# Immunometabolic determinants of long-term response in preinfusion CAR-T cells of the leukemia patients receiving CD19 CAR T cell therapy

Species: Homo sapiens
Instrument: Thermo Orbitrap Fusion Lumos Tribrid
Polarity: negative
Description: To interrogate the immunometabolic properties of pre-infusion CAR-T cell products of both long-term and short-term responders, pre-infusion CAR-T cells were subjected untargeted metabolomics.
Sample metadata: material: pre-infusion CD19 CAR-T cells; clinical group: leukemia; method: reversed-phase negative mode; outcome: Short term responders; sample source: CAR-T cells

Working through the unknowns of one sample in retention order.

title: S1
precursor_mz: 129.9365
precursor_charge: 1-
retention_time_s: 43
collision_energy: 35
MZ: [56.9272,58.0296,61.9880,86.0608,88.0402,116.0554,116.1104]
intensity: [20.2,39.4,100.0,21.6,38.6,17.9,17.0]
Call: Not annotated.

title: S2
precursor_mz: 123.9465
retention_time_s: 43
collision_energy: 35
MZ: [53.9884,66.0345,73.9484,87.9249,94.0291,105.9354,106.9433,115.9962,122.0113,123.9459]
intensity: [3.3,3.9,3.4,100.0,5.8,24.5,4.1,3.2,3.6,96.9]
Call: Reads as inorganic or metal-containing ion.

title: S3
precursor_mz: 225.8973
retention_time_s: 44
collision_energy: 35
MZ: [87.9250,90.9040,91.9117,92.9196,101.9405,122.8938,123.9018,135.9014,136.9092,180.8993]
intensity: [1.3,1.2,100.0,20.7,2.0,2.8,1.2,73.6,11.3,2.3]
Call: Reads as inorganic or metal-containing ion.

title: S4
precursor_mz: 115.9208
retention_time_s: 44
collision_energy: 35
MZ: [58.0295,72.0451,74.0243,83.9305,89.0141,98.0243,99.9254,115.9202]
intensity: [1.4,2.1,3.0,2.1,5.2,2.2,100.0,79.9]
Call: Reads as inorganic or metal-containing ion.

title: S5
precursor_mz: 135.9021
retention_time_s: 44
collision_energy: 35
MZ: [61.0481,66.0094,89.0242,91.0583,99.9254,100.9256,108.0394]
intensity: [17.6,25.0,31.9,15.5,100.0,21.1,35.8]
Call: Neutral losses: HCl to 99.9254.

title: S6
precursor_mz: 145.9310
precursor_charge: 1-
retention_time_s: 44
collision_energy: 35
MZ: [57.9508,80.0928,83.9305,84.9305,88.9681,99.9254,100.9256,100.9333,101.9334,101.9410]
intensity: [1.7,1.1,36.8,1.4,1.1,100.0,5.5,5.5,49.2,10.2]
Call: Reads as inorganic or metal-containing ion.

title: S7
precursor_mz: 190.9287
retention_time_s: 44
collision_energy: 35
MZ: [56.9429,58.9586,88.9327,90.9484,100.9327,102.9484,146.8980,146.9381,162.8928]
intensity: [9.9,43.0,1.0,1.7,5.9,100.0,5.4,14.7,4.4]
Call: Reads as inorganic or metal-containing ion.

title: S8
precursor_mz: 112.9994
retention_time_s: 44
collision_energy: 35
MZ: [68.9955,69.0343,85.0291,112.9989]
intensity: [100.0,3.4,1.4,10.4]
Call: The ion is C3HN2O3-. Much of the strong signal is not assigned to this ion. The spectrum may be mixed.

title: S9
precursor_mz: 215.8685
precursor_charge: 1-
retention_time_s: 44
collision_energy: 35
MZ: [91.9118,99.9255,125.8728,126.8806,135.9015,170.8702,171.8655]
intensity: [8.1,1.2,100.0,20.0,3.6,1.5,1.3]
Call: Reads as inorganic or metal-containing ion.

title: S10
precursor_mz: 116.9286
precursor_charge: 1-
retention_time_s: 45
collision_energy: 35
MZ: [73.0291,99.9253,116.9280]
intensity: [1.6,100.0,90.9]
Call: Reads as inorganic or metal-containing ion. This scan alone may not settle the call.

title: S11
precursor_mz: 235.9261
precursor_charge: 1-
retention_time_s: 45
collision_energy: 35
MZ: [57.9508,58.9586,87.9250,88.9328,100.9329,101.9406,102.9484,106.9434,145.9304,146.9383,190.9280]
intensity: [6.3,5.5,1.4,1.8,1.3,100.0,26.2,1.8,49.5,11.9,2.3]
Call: Reads as inorganic or metal-containing ion.

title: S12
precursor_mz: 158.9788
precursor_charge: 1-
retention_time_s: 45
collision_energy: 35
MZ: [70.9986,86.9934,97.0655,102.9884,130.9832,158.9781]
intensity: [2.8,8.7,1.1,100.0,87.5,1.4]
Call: Likely magnesium adduct ion: MgC3H3O6-.

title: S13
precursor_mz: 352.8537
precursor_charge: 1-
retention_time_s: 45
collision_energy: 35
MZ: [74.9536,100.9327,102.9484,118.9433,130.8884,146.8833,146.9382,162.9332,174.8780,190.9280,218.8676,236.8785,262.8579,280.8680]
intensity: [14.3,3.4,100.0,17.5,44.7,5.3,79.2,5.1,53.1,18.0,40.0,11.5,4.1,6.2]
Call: Reads as inorganic or metal-containing ion.

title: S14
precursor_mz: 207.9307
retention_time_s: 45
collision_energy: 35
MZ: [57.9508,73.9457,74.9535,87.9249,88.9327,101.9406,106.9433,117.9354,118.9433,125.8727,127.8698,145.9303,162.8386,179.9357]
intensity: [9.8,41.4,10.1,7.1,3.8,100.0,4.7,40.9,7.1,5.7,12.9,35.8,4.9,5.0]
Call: Reads as inorganic or metal-containing ion.

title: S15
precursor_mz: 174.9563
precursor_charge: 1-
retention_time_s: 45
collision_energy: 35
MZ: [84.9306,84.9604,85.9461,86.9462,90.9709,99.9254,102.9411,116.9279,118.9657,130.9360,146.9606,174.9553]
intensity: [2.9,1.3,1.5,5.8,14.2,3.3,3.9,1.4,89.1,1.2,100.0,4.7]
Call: Likely calcium adduct ion: CaC3H3O6-.

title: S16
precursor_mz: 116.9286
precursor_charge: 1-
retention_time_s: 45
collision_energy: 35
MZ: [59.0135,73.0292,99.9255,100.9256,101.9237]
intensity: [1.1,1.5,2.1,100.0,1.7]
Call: Reads as inorganic or metal-containing ion.

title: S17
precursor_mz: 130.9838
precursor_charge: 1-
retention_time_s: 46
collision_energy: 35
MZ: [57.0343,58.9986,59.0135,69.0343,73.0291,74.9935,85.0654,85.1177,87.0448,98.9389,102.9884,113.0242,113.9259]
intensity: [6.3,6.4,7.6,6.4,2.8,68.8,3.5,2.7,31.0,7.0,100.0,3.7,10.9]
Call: Neutral losses: CO to 102.9884.

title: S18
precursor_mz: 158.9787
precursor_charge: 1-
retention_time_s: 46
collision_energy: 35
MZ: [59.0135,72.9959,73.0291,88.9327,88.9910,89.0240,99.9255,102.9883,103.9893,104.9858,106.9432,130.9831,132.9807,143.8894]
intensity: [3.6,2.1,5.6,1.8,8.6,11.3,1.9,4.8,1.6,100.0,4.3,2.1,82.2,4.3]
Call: Reads as inorganic or metal-containing ion.

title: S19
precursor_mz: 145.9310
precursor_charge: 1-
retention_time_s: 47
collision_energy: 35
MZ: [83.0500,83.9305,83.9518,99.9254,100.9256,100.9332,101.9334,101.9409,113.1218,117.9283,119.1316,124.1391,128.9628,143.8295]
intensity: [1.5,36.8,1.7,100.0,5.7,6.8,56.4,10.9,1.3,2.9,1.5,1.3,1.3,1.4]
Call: Reads as inorganic or metal-containing ion.

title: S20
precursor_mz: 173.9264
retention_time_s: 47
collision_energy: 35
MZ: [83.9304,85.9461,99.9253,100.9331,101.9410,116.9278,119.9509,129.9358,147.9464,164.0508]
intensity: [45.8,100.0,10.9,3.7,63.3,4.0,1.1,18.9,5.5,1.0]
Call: Reads as inorganic or metal-containing ion.

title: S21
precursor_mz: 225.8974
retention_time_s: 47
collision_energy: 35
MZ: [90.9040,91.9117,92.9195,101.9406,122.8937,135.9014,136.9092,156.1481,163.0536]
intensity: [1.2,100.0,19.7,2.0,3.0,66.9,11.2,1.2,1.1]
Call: Reads as inorganic or metal-containing ion.

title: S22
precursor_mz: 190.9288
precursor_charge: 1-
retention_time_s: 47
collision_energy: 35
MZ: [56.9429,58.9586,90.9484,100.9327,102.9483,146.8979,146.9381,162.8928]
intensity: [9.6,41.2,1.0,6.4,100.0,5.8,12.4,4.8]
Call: Reads as inorganic or metal-containing ion.

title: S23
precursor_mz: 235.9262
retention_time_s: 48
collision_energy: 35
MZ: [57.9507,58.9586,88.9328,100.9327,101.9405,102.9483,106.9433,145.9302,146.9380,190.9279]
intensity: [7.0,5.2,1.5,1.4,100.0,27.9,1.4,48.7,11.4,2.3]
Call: Reads as inorganic or metal-containing ion.

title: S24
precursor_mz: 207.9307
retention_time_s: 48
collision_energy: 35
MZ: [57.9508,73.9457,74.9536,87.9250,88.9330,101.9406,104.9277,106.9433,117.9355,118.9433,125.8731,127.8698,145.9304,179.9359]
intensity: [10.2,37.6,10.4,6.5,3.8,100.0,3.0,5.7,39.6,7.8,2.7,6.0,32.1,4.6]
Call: Reads as inorganic or metal-containing ion.

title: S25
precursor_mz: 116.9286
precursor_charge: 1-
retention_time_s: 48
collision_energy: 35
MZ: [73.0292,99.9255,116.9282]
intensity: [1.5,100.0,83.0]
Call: Reads as inorganic or metal-containing ion. This scan alone may not settle the call.

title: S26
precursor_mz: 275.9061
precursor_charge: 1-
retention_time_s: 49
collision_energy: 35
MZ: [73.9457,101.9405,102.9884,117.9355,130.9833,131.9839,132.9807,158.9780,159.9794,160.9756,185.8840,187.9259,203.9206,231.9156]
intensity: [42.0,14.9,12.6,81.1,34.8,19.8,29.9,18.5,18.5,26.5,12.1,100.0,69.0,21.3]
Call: Reads as inorganic or metal-containing ion.

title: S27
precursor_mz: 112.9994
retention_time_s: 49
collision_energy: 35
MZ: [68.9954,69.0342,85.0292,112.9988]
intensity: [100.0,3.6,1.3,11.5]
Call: The ion is C3HN2O3-. Much of the strong signal is not assigned to this ion. The spectrum may be mixed.

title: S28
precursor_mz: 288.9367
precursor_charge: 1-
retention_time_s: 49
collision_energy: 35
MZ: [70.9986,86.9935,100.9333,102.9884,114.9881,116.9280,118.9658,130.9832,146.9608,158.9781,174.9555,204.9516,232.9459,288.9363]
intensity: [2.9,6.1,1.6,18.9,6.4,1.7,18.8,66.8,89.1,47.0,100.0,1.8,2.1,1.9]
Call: Reads as inorganic or metal-containing ion.

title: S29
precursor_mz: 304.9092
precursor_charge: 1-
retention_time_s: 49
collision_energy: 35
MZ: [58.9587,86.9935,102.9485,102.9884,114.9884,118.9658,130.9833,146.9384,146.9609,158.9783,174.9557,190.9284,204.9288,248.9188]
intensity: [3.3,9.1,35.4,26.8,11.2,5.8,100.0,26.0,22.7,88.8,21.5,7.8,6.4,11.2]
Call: Reads as inorganic or metal-containing ion.
